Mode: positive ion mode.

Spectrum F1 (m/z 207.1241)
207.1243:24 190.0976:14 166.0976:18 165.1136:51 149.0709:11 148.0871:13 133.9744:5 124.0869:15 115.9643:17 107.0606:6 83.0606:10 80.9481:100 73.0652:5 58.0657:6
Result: Composition C10H15N4O+; not identified further. Elutes at 465 s.
Peaks: 58.0657 C3H8N+; 73.0652 C4H9O+; 83.0606 C4H7N2+; 107.0606 C6H7N2+; 124.0869 C6H10N3+ (C4H5NO lost); 148.0871 C8H10N3+ (C2H5NO lost); 149.0709 C8H9N2O+ (C2H6N2 lost); 165.1136 C8H13N4+ (C2H2O lost); 166.0976 C8H12N3O+ (C2H3N lost); 190.0976 C10H12N3O+ (NH3 lost); 207.1243 C10H15N4O+ precursor

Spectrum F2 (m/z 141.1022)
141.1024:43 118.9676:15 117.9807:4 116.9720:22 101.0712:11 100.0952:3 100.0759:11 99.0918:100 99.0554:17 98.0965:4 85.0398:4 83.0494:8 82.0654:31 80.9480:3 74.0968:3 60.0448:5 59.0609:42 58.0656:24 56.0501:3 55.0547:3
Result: C7H13N2O+; most likely C7H12N2O as [M+H]+. No structure assigned. Elutes at 465 s.
Peaks: 58.0656 C3H8N+ (C4H5NO lost); 59.0609 C2H7N2+ (C5H6O lost); 60.0448 C2H6NO+ (C5H7N lost); 82.0654 C5H8N+ (C2H5NO lost); 83.0494 C5H7O+ (C2H6N2 lost); 98.0965 C6H12N+ (HNCO lost); 99.0554 C4H7N2O+ (C3H6 lost); 99.0918 C5H11N2+ (C2H2O lost); 100.0759 C5H10NO+ (C2H3N lost); 101.0712 C4H9N2O+ (C3H4 lost); 141.1024 C7H13N2O+ precursor

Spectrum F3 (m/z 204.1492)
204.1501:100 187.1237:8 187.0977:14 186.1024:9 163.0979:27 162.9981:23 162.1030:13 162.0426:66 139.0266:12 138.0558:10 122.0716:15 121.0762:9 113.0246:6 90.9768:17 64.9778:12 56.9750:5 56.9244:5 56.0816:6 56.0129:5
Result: Precursor loses NH3 to 187.1237, C3H6 to 162.1030. Small ions: 121.0762 C7H9N2+. Elutes at 471 s.

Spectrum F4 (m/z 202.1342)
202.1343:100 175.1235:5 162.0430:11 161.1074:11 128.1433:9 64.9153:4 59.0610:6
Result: Best ion formula, uncertain: C12H16N3+. A better scan would help confirm this. Elutes at 456 s.

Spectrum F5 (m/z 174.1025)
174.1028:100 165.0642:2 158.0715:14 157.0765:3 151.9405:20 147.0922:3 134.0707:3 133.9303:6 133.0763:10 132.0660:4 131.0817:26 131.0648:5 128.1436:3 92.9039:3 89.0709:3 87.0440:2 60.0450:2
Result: Precursor loses NH3 to 157.0765. Small ions: 158.0715 C9H8N3+, 157.0765 C10H9N2+, 147.0922 C9H11N2+, 134.0707 C7H8N3+, 133.0763 C8H9N2+. Elutes at 460 s.

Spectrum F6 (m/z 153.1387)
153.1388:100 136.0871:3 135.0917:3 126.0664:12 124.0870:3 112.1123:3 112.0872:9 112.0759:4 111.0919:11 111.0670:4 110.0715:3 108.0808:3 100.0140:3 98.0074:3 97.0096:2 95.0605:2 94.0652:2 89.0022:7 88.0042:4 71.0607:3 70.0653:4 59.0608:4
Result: Best ion formula, uncertain: C9H17N2+. Elutes at 468 s.

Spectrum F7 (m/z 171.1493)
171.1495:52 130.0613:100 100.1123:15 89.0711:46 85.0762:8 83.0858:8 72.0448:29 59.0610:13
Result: C9H19N2O+; most likely C9H18N2O as [M+H]+. No structure assigned. Elutes at 456 s.
Peaks: 59.0610 C2H7N2+; 72.0448 C3H6NO+ (C6H13N lost); 83.0858 C6H11+ (C3H8N2O lost); 85.0762 C4H9N2+ (C5H10O lost); 89.0711 C3H9N2O+ (C6H10 lost); 100.1123 C6H14N+ (C3H5NO lost); 171.1495 C9H19N2O+ precursor
Candidates for C9H18N2O [M+H]+, with the chance of each: 3-amino-N-cyclohexylpropanamide, NCCC(=O)NC1CCCCC1 0.21; 3-amino-N-(1-methylcyclopentyl)propanamide, CC1(NC(=O)CCN)CCCC1 0.05; 2-amino-N-cyclohexylpropanamide, CC(N)C(=O)NC1CCCCC1 0.03; 3-Cyclohexyl-1,1-dimethylurea, CN(C)C(=O)NC1CCCCC1 0.03; something else 0.68

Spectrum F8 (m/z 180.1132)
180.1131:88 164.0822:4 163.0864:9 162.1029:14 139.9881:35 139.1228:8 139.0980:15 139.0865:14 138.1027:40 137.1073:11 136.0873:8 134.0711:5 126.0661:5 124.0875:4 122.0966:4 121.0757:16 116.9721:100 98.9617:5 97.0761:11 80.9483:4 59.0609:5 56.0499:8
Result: C9H14N3O+; most likely C9H13N3O as [M+H]+. No structure assigned. Elutes at 472 s.

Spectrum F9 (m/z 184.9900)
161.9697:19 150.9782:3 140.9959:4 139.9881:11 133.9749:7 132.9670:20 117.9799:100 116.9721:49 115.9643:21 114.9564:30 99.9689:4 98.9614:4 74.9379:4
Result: Likely inorganic or metal-containing ion. Elutes at 465 s.

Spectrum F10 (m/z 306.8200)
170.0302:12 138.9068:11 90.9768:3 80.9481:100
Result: Likely inorganic or metal-containing ion. Elutes at 471 s.

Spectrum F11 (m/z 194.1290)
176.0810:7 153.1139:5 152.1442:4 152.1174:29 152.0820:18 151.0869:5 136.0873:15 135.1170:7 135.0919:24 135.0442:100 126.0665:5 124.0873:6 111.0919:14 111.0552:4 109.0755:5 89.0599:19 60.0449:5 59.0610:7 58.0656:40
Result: Best ion formula, uncertain: C10H16N3O+. Another ion of the same compound would help confirm this. Elutes at 461 s.

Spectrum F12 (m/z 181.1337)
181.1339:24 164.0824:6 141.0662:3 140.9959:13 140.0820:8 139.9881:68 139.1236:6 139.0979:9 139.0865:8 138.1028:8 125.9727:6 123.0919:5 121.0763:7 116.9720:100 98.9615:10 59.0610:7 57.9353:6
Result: Small ions: 139.1236 C8H15N2+, 139.0979 C6H11N4+, 121.0763 C7H9N2+, 59.0610 C2H7N2+. Elutes at 459 s.

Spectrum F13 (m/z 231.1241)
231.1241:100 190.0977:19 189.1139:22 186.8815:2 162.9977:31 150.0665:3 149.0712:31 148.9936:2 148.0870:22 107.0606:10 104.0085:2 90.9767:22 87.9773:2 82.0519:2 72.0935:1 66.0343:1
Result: Composition C12H15N4O+; not identified further. A better scan would help confirm this. Elutes at 469 s.
Peaks: 66.0343 C4H4N+; 107.0606 C6H7N2+; 148.0870 C8H10N3+ (C4H5NO lost); 149.0712 C8H9N2O+ (C4H6N2 lost); 150.0665 C7H8N3O+ (C5H7N lost); 189.1139 C10H13N4+ (C2H2O lost); 190.0977 C10H12N3O+ (C2H3N lost); 231.1241 C12H15N4O+ precursor

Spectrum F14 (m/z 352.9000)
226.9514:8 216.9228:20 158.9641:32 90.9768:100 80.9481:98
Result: Likely inorganic or metal-containing ion. Elutes at 467 s.

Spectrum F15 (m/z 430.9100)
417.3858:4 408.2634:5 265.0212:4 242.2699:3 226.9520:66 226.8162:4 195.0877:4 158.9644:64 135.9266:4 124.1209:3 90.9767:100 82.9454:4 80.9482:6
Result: Likely inorganic or metal-containing ion. Elutes at 464 s.

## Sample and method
Source given for the study: environmental samples
Acquired on: Q Exactive
Study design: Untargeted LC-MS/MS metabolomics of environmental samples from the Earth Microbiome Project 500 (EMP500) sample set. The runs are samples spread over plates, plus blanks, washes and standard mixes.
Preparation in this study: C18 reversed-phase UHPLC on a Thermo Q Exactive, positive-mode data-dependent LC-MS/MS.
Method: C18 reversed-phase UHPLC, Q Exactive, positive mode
Title: EMP 500 Metabolomics
Repository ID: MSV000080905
